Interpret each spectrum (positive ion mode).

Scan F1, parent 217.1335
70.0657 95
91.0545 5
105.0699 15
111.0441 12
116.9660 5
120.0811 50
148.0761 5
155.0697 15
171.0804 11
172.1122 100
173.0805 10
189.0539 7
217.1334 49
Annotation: Likely formula C13H16N2O ([M+H]+, ion C13H17N2O+). (p = 0.75). Retention time: 138 s.
Peak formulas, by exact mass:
  m/z 70.0657 C4H8N+ (C9H9NO lost)
  m/z 91.0545 C7H7+ (C6H10N2O lost)
  m/z 105.0699 C8H9+ (C5H8N2O lost)
  m/z 120.0811 C8H10N+ (C5H7NO lost)
  m/z 148.0761 C9H10NO+ (C4H7N lost)
  m/z 171.0804 C12H11O+ (CH6N2 lost)
  m/z 172.1122 C12H14N+ (CH3NO lost)
  m/z 217.1334 C13H17N2O+ precursor

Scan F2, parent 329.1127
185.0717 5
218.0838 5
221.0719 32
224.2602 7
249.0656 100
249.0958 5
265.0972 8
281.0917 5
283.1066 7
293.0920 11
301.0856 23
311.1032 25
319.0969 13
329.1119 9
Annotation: Likely formula C17H16N2O5 ([M+H]+, ion C17H17N2O5+). This scan alone may not settle the call. (p = 0.84). Retention time: 139 s.
Peak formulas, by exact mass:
  m/z 185.0717 C11H9N2O+ (C6H8O4 lost)
  m/z 221.0719 C14H9N2O+ (C3H8O4 lost)
  m/z 249.0656 C15H9N2O2+ (C2H8O3 lost)
  m/z 265.0972 C16H13N2O2+ (CH2O2 + H2O lost)
  m/z 281.0917 C16H13N2O3+ (CH4O2 lost)
  m/z 293.0920 C17H13N2O3+ (2 H2O lost)
  m/z 311.1032 C17H15N2O4+ (H2O lost)
  m/z 329.1119 C17H17N2O5+ precursor

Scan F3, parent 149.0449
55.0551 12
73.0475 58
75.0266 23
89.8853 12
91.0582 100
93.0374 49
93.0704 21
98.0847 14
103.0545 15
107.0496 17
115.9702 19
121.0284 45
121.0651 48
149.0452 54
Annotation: Not annotated. Retention time: 139 s.

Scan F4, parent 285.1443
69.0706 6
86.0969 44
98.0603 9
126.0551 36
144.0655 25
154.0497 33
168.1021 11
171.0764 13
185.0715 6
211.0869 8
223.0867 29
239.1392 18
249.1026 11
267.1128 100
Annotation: Best ion formula, uncertain: C13H21N2O5+. (p = 0.55). Retention time: 141 s.
Ranked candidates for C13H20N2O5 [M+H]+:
  CCC(C)C(NC(=O)CCN1C(=O)CCC1=O)C(=O)O (6%)
  CCC(C)C(NC(=O)C(C)N1C(=O)CCC1=O)C(=O)O (4%)
  not listed (90%)
Peak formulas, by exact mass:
  m/z 69.0706 C5H9+
  m/z 86.0969 C5H12N+ (C8H9NO5 lost)
  m/z 98.0603 C5H8NO+ (C8H13NO4 lost)
  m/z 126.0551 C6H8NO2+ (C7H13NO3 lost)
  m/z 144.0655 C6H10NO3+ (C7H11NO2 lost)
  m/z 154.0497 C7H8NO3+ (C6H13NO2 lost)
  m/z 168.1021 C9H14NO2+ (C4H7NO3 lost)
  m/z 171.0764 C7H11N2O3+ (C6H10O2 lost)
  m/z 185.0715 C11H9N2O+ (C2H12O4 lost)
  m/z 239.1392 C12H19N2O3+ (CH2O2 lost)

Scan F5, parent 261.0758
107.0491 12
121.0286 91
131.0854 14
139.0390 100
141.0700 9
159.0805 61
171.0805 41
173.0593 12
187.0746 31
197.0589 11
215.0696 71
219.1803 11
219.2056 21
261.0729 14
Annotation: Likely formula C14H12O5 ([M+H]+, ion C14H13O5+). (p = 0.72). Retention time: 141 s.
Peak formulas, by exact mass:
  m/z 107.0491 C7H7O+ (C7H6O4 lost)
  m/z 121.0286 C7H5O2+ (C7H8O3 lost)
  m/z 131.0854 C10H11+ (C4H2O5 lost)
  m/z 139.0390 C7H7O3+ (C7H6O2 lost)
  m/z 141.0700 C11H9+ (C3H4O5 lost)
  m/z 159.0805 C11H11O+ (C3H2O4 lost)
  m/z 171.0805 C12H11O+ (C2H2O4 lost)
  m/z 173.0593 C11H9O2+ (C3H4O3 lost)

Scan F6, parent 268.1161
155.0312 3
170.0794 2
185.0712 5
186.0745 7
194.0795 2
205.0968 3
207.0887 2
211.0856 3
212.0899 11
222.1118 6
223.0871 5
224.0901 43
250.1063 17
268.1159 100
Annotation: The ion is C16H15N2O2+. The selected precursor is its M+1 isotope peak. Retention time: 142 s.

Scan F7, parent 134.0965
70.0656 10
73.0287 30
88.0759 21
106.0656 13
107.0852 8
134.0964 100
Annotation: The ion is C9H12N+. Retention time: 142 s.

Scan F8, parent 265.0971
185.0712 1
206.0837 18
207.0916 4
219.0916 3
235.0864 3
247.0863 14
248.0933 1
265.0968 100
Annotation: Likely Perlolyrine, OCc1ccc(-c2nccc3c2[nH]c2ccccc23)o1 (C16H12N2O2, [M+H]+). (p = 0.74). Retention time: 142 s.
Ranked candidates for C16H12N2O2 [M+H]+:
  Perlolyrine, OCc1ccc(-c2nccc3c2[nH]c2ccccc23)o1 (74%)
  not listed (26%)
Peak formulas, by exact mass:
  m/z 185.0712 C11H9N2O+ (C5H4O lost)
  m/z 206.0837 C14H10N2+•
  m/z 207.0916 C14H11N2+ (C2H2O2 lost)
  m/z 219.0916 C15H11N2+ (CH2O2 lost)
  m/z 235.0864 C15H11N2O+ (CH2O lost)
  m/z 247.0863 C16H11N2O+ (H2O lost)
  m/z 265.0968 C16H13N2O2+ precursor

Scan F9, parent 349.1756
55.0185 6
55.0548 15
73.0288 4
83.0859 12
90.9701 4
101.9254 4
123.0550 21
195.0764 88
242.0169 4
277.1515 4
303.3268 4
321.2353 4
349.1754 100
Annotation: Best ion formula, uncertain: C18H25N2O5+. (p = 0.83). Retention time: 144 s.
Peak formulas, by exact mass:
  m/z 55.0185 C3H3O+
  m/z 55.0548 C4H7+
  m/z 73.0288 C3H5O2+
  m/z 83.0859 C6H11+
  m/z 123.0550 C6H7N2O+
  m/z 195.0764 C9H11N2O3+ (C9H14O2 lost)
  m/z 349.1754 C18H25N2O5+ precursor

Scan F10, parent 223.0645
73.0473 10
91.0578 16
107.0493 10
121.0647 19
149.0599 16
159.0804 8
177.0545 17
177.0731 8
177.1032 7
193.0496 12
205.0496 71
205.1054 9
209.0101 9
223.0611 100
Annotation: Small ions: 159.0804 C11H11O+, 121.0647 C8H9O+, 107.0493 C7H7O+. Retention time: 145 s.

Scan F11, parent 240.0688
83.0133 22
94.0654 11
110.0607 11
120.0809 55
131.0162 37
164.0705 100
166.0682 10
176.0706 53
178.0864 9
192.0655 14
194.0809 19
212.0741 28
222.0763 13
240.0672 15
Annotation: Best ion formula, uncertain: C11H14NO3S+. (p = 0.51). Retention time: 147 s.
Peak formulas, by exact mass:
  m/z 83.0133 C4H3O2+ (C7H11NOS lost)
  m/z 94.0654 C6H8N+ (C5H6O3S lost)
  m/z 110.0607 C6H8NO+ (C5H6O2S lost)
  m/z 120.0809 C8H10N+ (C3H4O3S lost)
  m/z 131.0162 C5H7O2S+ (C6H7NO lost)
  m/z 164.0705 C9H10NO2+ (C2H4OS lost)
  m/z 166.0682 C9H12NS+ (C2H2O3 lost)
  m/z 176.0706 C10H10NO2+ (CH4OS lost)
  m/z 178.0864 C10H12NO2+ (CH2OS lost)
  m/z 192.0655 C10H10NO3+ (CH4S lost)
  m/z 194.0809 C10H12NO3+ (CH2S lost)
  m/z 212.0741 C10H14NO2S+ (CO lost)
  m/z 240.0672 C11H14NO3S+ precursor

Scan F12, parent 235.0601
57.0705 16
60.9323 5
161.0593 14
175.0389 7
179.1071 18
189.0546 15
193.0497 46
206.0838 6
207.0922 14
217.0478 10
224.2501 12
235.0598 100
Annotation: Likely formula C12H10O5 ([M+H]+, ion C12H11O5+). (p = 0.75). Retention time: 147 s.
Peak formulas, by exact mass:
  m/z 161.0593 C10H9O2+ (C2H2O3 lost)
  m/z 175.0389 C10H7O3+ (C2H4O2 lost)
  m/z 189.0546 C11H9O3+ (CH2O2 lost)
  m/z 193.0497 C10H9O4+ (C2H2O lost)
  m/z 235.0598 C12H11O5+ precursor

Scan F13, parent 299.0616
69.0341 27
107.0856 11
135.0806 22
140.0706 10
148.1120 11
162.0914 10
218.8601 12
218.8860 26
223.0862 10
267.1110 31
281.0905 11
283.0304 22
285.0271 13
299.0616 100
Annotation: Small ions: 69.0341 C4H5O+. Retention time: 149 s.

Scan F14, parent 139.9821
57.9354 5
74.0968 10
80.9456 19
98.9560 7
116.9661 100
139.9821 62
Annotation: Likely inorganic or metal-containing ion. (p = 0.80). Retention time: 151 s.

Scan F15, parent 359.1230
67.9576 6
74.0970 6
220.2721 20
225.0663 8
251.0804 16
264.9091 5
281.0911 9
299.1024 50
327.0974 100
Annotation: Precursor loses CH4O to 327.0974, C2H4O2 to 299.1024. Small ions: 74.0970 C4H12N+. Retention time: 152 s.

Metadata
Organisms in the study include: Botrytis cinerea, Bacillus subtilis
Instrument: Q Exactive HF
Preparation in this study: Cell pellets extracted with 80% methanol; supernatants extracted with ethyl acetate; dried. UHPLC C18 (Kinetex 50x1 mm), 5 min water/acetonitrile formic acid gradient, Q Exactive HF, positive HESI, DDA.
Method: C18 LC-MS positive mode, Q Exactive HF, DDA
Dataset: Botrytis-Bacillus - Interaction
Repository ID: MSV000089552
